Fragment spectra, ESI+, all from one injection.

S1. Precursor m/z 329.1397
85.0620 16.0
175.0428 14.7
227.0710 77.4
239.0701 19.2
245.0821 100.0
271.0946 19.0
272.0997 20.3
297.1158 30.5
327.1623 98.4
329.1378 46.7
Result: Ion formula C19H21O5+; adduct and structure open. A better scan would help confirm this. Observed at 355 s.

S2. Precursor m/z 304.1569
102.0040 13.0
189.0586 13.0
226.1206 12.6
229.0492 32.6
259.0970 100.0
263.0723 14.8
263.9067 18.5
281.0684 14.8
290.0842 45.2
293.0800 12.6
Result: Tentative composition C17H22NO4+. A better scan would help confirm this. Some main peaks are unassigned, so the spectrum may be mixed. Observed at 346 s.

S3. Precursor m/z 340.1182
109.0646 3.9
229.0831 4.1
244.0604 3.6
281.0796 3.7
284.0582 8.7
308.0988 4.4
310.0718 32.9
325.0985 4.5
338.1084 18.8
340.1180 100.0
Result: Tentative composition C19H18NO5+. A better scan would help confirm this. Observed at 354 s.

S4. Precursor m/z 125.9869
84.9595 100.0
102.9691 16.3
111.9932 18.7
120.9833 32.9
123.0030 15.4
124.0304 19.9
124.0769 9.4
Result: Likely inorganic or metal-containing ion. Observed at 345 s.

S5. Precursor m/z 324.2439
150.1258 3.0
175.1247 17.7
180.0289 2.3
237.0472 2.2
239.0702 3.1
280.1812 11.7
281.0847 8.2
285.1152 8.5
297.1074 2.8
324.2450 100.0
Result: Tentative composition C21H30N3+. Observed at 341 s.

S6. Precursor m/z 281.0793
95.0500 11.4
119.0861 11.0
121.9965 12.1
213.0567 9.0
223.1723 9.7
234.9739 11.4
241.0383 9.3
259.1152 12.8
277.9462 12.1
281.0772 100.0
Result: Tentative composition C15H14NaO4+. A better scan would help confirm this. Observed at 344 s.

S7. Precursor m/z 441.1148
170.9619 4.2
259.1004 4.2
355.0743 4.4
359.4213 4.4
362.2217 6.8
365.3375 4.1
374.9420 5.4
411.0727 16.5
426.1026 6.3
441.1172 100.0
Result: Tentative composition C21H22NaO9+. A better scan would help confirm this. Observed at 339 s.

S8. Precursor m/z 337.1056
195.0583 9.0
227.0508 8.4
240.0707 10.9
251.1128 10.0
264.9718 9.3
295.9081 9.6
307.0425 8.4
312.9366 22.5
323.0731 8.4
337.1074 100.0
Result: Ion formula C18H18NaO5+; adduct and structure open. This ion alone may not settle the call. Observed at 338 s.

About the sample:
Organism or sample type: Citrus sinensis
Instrument: maXis 4G
Preparation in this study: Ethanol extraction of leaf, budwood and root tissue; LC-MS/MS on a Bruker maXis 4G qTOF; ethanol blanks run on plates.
Strain: Hamlin scion
Material: Leaf
Extract: ethanol
Setting: orchard grove
Genotype: rootstock Swingle
Disease rating: 1
Title: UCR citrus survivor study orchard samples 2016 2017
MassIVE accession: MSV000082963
